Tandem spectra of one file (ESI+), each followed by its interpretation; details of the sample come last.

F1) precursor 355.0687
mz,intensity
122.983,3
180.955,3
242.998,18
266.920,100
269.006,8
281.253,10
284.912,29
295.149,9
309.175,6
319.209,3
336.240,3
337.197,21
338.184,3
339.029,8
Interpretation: Likely siloxane background ion. This scan alone may not settle the call. Confidence 0.93. Elutes at 7.6 min.

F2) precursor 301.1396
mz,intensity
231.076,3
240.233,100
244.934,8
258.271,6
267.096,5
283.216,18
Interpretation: Best ion formula, uncertain: C16H22NaO4+. This scan alone may not settle the call. Elutes at 7.6 min.

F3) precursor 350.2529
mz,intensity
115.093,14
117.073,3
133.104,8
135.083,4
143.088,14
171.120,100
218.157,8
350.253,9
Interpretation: Ranked ion formulas (unconfirmed): C21H36NOS+, score 0.56. Top candidate: [M+H]+ of C21H35NOS. Under C21H36NOS+: main product ions: 218.157 C11H24NOS+, 171.120 C10H19S+, 143.088 C8H15S+, 133.104 C7H17S+. Elutes at 7.6 min.

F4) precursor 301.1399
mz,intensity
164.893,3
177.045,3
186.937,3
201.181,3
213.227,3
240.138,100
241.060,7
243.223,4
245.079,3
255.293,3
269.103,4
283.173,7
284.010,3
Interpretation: Best ion formula, uncertain: C16H22NaO4+. This scan alone may not settle the call. Elutes at 7.8 min.

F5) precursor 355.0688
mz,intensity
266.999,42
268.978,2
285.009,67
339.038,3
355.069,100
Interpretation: Likely siloxane background ion. Confidence 0.95. Elutes at 7.9 min.

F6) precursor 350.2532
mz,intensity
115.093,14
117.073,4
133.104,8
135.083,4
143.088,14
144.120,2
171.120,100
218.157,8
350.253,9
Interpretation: Ranked ion formulas (unconfirmed): C21H36NOS+, score 0.46. Elutes at 7.9 min.

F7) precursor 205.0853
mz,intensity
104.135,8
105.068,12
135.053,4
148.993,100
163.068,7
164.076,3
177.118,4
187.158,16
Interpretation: Best ion formula, uncertain: C12H13O3+. This scan alone may not settle the call. Much of the strong signal is not assigned to this ion. Elutes at 8.0 min.

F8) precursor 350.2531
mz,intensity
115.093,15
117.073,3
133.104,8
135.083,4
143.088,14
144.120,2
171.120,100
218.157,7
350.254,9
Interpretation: Ranked ion formulas (unconfirmed): C21H36NOS+, score 0.55. Top candidate: [M+H]+ of C21H35NOS. Under C21H36NOS+: peaks explained: 218.157 C11H24NOS+, 171.120 C10H19S+, 143.088 C8H15S+, 133.104 C7H17S+. Elutes at 8.1 min.

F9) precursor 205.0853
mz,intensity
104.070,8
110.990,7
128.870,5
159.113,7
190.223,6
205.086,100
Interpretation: Best ion formula, uncertain: C12H13O3+. This scan alone may not settle the call. Elutes at 8.1 min.

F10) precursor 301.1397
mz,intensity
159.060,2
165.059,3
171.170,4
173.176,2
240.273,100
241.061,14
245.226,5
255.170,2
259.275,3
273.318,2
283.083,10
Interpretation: Best ion formula, uncertain: C16H22NaO4+. This ion alone may not settle the call. Elutes at 8.2 min.

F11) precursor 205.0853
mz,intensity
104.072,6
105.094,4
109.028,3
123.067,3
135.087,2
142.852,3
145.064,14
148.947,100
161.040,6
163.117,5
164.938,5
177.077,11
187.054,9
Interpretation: Best ion formula, uncertain: C12H13O3+. This scan alone may not settle the call. Much of the strong signal is not assigned to this ion. Elutes at 8.3 min.

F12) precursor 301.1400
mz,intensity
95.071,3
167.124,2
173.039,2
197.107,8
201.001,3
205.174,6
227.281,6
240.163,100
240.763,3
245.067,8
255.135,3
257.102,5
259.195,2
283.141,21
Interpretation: Composition C16H22NaO4+; not identified further. This ion alone may not settle the call. Elutes at 8.4 min.

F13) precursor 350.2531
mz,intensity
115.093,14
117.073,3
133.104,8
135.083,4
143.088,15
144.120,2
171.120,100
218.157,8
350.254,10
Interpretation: Ranked ion formulas (unconfirmed): C21H36NOS+, score 0.55. Top candidate: [M+H]+ of C21H35NOS. Under C21H36NOS+: fragments: 218.157 C11H24NOS+, 171.120 C10H19S+, 143.088 C8H15S+, 135.083 C6H15OS+, 133.104 C7H17S+. Elutes at 8.4 min.

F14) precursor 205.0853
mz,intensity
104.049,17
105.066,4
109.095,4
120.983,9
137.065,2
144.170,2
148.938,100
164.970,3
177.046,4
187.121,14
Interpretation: Best ion formula, uncertain: C12H13O3+. This scan alone may not settle the call. Much of the strong signal is not assigned to this ion. Elutes at 8.5 min.

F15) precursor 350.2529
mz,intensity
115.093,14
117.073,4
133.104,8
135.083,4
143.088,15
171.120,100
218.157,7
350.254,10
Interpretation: Ranked ion formulas (unconfirmed): C21H36NOS+, score 0.62. Top candidate: [M+H]+ of C21H35NOS. Under C21H36NOS+: fragment formulas: 218.157 C11H24NOS+, 171.120 C10H19S+, 143.088 C8H15S+, 135.083 C6H15OS+, 133.104 C7H17S+. Elutes at 8.5 min.

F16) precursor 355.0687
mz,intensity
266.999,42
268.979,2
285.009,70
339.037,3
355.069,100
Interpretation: Likely siloxane background ion. Confidence 0.95. Elutes at 8.6 min.

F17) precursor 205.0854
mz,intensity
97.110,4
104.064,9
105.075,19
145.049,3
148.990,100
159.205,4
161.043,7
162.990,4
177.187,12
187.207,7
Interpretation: Best ion formula, uncertain: C12H13O3+. This scan alone may not settle the call. Much of the strong signal is not assigned to this ion. Elutes at 8.7 min.

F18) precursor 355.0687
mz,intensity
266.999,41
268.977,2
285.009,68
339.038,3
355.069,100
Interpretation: Likely siloxane background ion. Confidence 0.95. Elutes at 8.8 min.

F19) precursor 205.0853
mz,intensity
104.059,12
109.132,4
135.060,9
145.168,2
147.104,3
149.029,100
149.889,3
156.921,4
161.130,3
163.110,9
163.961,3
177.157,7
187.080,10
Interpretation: Best ion formula, uncertain: C12H13O3+. Possibly formed in the source. Much of the strong signal is not assigned to this ion. Elutes at 8.9 min.

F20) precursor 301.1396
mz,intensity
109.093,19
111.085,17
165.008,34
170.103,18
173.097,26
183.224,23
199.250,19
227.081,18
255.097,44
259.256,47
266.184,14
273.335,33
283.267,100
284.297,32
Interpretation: Composition C16H22NaO4+; not identified further. This ion alone may not settle the call. Elutes at 9.0 min.

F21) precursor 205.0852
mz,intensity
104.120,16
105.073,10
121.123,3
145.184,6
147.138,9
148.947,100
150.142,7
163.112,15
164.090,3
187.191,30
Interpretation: Best ion formula, uncertain: C12H13O3+. This scan alone may not settle the call. Much of the strong signal is not assigned to this ion. Elutes at 9.0 min.

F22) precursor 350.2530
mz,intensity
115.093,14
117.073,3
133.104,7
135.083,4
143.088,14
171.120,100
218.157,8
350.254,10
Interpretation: Ranked ion formulas (unconfirmed): C21H36NOS+, score 0.58. Top candidate: [M+H]+ of C21H35NOS. Under C21H36NOS+: assigned ions: 218.157 C11H24NOS+, 171.120 C10H19S+, 143.088 C8H15S+, 135.083 C6H15OS+, 133.104 C7H17S+. Elutes at 9.1 min.

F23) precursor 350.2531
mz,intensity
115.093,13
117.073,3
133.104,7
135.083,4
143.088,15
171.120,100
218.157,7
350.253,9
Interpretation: Ranked ion formulas (unconfirmed): C21H36NOS+, score 0.58. Top candidate: [M+H]+ of C21H35NOS. Under C21H36NOS+: main product ions: 218.157 C11H24NOS+, 171.120 C10H19S+, 143.088 C8H15S+, 133.104 C7H17S+. Elutes at 9.3 min.

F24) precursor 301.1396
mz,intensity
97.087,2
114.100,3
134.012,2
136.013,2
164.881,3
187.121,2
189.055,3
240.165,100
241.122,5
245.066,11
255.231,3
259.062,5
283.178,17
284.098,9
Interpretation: Composition C16H22NaO4+; not identified further. This ion alone may not settle the call. Elutes at 9.3 min.

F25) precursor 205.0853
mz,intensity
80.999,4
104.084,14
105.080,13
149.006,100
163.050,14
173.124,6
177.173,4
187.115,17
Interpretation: Best ion formula, uncertain: C12H13O3+. This scan alone may not settle the call. Much of the strong signal is not assigned to this ion. Elutes at 9.3 min.

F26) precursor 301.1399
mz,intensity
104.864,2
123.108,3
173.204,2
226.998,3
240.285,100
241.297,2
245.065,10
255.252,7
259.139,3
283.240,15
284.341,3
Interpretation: Best ion formula, uncertain: C16H22NaO4+. This ion alone may not settle the call. Elutes at 9.5 min.

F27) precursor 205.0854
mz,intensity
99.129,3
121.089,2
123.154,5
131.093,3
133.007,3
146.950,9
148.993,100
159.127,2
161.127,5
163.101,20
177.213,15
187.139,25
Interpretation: Best ion formula, uncertain: C12H13O3+. This scan alone may not settle the call. Much of the strong signal is not assigned to this ion. Elutes at 9.5 min.

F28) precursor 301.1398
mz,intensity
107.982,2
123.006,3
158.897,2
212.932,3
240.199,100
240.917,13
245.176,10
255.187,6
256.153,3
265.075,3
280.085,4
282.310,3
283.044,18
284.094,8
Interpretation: Best ion formula, uncertain: C16H22NaO4+. This ion alone may not settle the call. Elutes at 9.6 min.

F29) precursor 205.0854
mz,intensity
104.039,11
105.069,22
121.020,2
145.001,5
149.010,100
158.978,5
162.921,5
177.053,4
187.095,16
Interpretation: Composition C12H13O3+; not identified further. This scan alone may not settle the call. Much of the strong signal is not assigned to this ion. Elutes at 9.6 min.

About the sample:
Instrument: LTQ Velos ETD
Run type: blank
Method: LC-MS/MS lipidomics, positive mode
Study: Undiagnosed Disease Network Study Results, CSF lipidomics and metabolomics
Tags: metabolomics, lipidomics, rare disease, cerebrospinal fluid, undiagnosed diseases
